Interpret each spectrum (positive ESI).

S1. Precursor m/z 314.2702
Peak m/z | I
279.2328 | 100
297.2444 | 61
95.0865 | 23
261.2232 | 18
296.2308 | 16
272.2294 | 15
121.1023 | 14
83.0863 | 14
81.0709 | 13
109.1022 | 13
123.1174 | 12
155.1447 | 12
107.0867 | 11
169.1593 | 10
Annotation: Precursor loses NH3 to 297.2444. Small ions: 155.1447 C10H19O+, 123.1174 C9H15+, 109.1022 C8H13+, 107.0867 C8H11+, 95.0865 C7H11+, 83.0863 C6H11+, 81.0709 C6H9+. No formula scored well. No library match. The spectrum may be mixed. Retention time: 5.0 min. CE 25.

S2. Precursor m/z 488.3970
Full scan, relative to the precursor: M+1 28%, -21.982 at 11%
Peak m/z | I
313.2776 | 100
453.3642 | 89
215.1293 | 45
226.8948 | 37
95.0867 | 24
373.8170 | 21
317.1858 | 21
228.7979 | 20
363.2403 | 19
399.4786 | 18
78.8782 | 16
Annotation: Ion formula C27H54NO6+; adduct and structure open. A better scan would help confirm this. Much of the strong signal is not assigned to this ion. Retention time: 4.8 min. CE 25.

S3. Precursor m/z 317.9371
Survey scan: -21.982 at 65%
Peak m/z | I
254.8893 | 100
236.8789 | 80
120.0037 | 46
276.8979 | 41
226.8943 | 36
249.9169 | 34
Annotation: Reads as inorganic or metal-containing ion. Retention time: 5.1 min. CE 25.

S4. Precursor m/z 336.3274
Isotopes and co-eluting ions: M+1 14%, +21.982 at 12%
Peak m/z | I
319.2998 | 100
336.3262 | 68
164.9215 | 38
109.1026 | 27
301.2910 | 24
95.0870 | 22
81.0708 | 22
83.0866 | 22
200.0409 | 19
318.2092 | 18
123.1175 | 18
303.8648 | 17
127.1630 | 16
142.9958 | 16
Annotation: Precursor loses H2O + NH3 to 301.2910. Small ions: 123.1175 C9H15+, 109.1026 C8H13+, 83.0866 C6H11+, 81.0708 C6H9+. No formula scored well. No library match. Retention time: 4.9 min. CE 25.

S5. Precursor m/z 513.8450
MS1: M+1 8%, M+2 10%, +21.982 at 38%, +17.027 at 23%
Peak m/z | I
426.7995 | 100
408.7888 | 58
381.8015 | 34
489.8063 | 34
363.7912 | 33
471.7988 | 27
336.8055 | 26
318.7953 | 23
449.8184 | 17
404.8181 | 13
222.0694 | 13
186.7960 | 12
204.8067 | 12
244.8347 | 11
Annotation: Reads as inorganic or metal-containing ion. Retention time: 4.8 min. CE 25.

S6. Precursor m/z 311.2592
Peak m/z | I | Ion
275.2016 | 100 | 
293.2128 | 97 | 
95.0862 | 72 | C7H11+
81.0708 | 61 | C6H9+
279.2326 | 56 | 
164.9209 | 53 | 
109.1018 | 49 | C8H13+
83.0863 | 47 | C6H11+
121.1017 | 46 | C9H13+ (loss of C10H22O3)
135.1177 | 45 | C10H15+ (loss of C9H20O3)
276.2771 | 41 | 
311.2587 | 37 | precursor
294.2894 | 36 | 
123.1173 | 35 | C9H15+ (loss of C10H20O3)
183.1389 | 34 | C11H19O2+ (loss of C8H16O)
97.1019 | 33 | C7H13+
247.2069 | 33 | C17H27O+ (loss of C2H8O2)
141.1279 | 30 | C9H17O+ (loss of C10H18O2)
149.1329 | 29 | C11H17+ (loss of C8H18O3)
107.0865 | 26 | C8H11+
135.0810 | 25 | C9H11O+ (loss of C10H24O2)
261.2233 | 24 | C18H29O+ (loss of CH6O2)
139.0760 | 21 | C8H11O2+ (loss of C11H24O)
265.2169 | 20 | 
127.1122 | 20 | C8H15O+ (loss of C11H20O2)
233.2300 | 19 | 
131.0858 | 19 | C10H11+ (loss of C9H24O3)
169.1224 | 19 | 
Annotation: Ion formula C19H35O3+; adduct and structure open. A better scan would help confirm this. The spectrum may be mixed. Retention time: 4.6 min. CE 25.

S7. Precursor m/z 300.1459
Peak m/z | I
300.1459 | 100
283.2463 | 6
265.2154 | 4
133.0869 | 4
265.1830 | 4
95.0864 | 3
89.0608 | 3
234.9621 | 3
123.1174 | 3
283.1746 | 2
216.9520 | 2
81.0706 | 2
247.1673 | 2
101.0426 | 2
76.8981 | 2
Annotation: Tentative composition C14H22NO6+. This spectrum alone may not be enough to confirm it. The spectrum may be mixed. Retention time: 4.9 min. CE 25.

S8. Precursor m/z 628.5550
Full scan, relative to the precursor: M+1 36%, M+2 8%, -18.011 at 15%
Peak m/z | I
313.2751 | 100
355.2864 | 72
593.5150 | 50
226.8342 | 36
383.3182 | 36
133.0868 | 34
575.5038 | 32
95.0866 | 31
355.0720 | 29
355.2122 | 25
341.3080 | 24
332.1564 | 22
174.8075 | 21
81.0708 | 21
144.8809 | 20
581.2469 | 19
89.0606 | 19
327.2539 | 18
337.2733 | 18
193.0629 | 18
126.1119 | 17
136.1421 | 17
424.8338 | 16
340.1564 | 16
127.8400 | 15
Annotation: Ion formula C37H74NO6+; adduct and structure open. A better scan would help confirm this. Retention time: 5.0 min. CE 25.

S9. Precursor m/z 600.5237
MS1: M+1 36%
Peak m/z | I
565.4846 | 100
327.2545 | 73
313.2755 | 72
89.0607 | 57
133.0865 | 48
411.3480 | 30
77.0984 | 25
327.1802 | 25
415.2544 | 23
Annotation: Tentative composition C35H70NO6+. Retention time: 4.9 min. CE 25.

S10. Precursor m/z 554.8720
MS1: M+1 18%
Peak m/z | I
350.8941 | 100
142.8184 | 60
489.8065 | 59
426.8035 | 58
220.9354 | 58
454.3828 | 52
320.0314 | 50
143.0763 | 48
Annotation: Reads as inorganic or metal-containing ion. Retention time: 5.1 min. CE 25.

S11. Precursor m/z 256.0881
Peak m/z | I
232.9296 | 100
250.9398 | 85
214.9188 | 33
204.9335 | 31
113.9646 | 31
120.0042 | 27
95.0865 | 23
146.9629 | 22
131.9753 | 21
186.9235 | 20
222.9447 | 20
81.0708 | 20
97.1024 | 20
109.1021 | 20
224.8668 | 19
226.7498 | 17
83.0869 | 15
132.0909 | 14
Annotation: Small ions: 97.1024 C7H13+. No formula scored well. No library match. The spectrum may be mixed. Retention time: 5.1 min. CE 25.

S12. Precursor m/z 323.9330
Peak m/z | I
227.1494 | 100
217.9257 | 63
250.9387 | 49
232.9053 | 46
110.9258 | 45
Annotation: Reads as inorganic or metal-containing ion. Retention time: 4.7 min. CE 25.

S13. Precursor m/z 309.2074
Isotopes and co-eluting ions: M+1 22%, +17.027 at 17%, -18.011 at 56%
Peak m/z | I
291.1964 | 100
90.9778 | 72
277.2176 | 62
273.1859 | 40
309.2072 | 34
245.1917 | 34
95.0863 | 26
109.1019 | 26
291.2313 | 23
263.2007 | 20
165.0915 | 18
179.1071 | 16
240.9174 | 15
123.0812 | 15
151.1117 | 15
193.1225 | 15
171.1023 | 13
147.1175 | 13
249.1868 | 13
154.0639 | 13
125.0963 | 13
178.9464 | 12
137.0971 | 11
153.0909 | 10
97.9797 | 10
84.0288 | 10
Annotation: Tentative composition C18H29O4+. This spectrum alone may not be enough to confirm it. Retention time: 4.9 min. CE 25.

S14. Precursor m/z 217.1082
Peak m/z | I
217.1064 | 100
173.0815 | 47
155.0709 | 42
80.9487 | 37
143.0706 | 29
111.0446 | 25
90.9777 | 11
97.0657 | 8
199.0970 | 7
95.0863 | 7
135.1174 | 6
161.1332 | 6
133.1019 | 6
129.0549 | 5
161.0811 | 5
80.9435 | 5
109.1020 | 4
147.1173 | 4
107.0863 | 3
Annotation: Small ions: 111.0446 C6H7O2+, 109.1020 C8H13+, 107.0863 C8H11+, 97.0657 C6H9O+, 95.0863 C7H11+. No formula scored well. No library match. The spectrum may be mixed. Retention time: 4.9 min. CE 25.

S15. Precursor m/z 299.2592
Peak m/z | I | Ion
81.0709 | 100 | C6H9+
95.0866 | 76 | C7H11+
263.2381 | 72 | 
83.0864 | 70 | C6H11+
97.1021 | 63 | C7H13+
257.1748 | 57 | 
164.9205 | 52 | 
245.2271 | 50 | 
109.1020 | 48 | C8H13+ (loss of C10H22O3)
111.1176 | 45 | C8H15+ (loss of C10H20O3)
155.1437 | 39 | C10H19O+ (loss of C8H16O2)
141.1278 | 37 | C9H17O+ (loss of C9H18O2)
270.9232 | 35 | 
165.1283 | 34 | 
267.1957 | 34 | 
123.1178 | 33 | C9H15+ (loss of C9H20O3)
119.0864 | 32 | C9H11+ (loss of C9H24O3)
161.1326 | 31 | 
299.2591 | 31 | precursor
137.1332 | 30 | C10H17+ (loss of C8H18O3)
281.2445 | 30 | 
189.1664 | 30 | 
133.1018 | 29 | C10H13+ (loss of C8H22O3)
175.1480 | 29 | 
263.2031 | 29 | 
217.1959 | 27 | 
141.0917 | 27 | C8H13O2+ (loss of C10H22O)
147.1174 | 27 | C11H15+ (loss of C7H20O3)
Annotation: Likely formula C18H34O3 ([M+H]+, ion C18H35O3+). The spectrum may be mixed. Retention time: 4.8 min. CE 25.
Candidates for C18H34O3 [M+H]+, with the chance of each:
0.11 FA 18:1+1O, CCCCCCCCC1OC1CCCCCCCC(=O)O
0.05 10-Oxooctadecanoic acid, CCCCCCCCC(=O)CCCCCCCCC(=O)O
0.04 12-Oxooctadecanoic acid, CCCCCCC(=O)CCCCCCCCCCC(=O)O
0.80 something else

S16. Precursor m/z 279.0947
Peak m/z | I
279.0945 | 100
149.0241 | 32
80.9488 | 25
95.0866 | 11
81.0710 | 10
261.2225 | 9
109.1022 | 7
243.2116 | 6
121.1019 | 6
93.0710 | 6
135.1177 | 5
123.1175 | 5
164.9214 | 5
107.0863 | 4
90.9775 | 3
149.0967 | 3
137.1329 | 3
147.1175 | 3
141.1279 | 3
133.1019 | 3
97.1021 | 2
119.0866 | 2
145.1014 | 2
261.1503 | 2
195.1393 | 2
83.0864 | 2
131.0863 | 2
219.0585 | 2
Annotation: Tentative composition C18H16OP+. This spectrum alone may not be enough to confirm it. The spectrum may be mixed. Retention time: 4.9 min. CE 25.

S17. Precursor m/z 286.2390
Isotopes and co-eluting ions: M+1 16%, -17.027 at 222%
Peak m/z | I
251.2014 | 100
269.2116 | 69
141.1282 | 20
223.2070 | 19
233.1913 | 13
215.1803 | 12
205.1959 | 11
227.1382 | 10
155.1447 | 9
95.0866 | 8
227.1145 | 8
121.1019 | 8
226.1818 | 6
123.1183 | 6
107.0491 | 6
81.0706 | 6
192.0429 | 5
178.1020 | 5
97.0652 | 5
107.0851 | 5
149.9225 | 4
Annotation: Likely formula C16H28O3 ([M+NH4]+, ion C16H32NO3+). Retention time: 4.8 min. CE 25.

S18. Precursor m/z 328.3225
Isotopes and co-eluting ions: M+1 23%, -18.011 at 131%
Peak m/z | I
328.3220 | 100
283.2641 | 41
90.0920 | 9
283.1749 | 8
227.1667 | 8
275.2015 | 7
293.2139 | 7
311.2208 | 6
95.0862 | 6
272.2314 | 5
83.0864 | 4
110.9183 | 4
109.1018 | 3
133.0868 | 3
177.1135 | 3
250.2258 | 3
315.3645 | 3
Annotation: Tentative composition C20H42NO2+. Another ion of the same compound would help confirm this. Retention time: 5.0 min. CE 25.

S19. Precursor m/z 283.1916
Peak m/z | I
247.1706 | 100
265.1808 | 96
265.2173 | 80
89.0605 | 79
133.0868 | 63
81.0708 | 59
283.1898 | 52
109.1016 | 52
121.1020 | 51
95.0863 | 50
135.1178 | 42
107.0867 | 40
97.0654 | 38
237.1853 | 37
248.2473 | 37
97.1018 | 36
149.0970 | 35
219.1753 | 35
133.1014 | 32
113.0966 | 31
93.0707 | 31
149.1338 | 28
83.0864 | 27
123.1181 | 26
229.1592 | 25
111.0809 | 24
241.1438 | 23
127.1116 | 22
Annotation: Precursor loses 2 H2O to 247.1706, CH2O2 + H2O to 219.1753. Small ions: 149.1338 C11H17+, 149.0970 C10H13O+, 135.1178 C10H15+, 133.0868 C6H13O3+, 123.1181 C9H15+, 121.1020 C9H13+, 109.1016 C8H13+, 107.0867 C8H11+, 97.1018 C7H13+, 97.0654 C6H9O+, 95.0863 C7H11+, 93.0707 C7H9+, 89.0605 C4H9O2+, 83.0864 C6H11+, 81.0708 C6H9+. Often a marker: 133.0868 (polyethylene glycol unit), 89.0605 (polyethylene glycol unit); isomers are possible. No formula scored well. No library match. The spectrum may be mixed. Retention time: 4.8 min. CE 25.

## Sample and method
Species: Mus musculus
Instrument: Thermo Q Exactive Plus Orbitrap
Method: positive mode, reversed phase C18
Time: 16 weeks
Treatment: normal diet
Genotype: wild type
Material: liver
Run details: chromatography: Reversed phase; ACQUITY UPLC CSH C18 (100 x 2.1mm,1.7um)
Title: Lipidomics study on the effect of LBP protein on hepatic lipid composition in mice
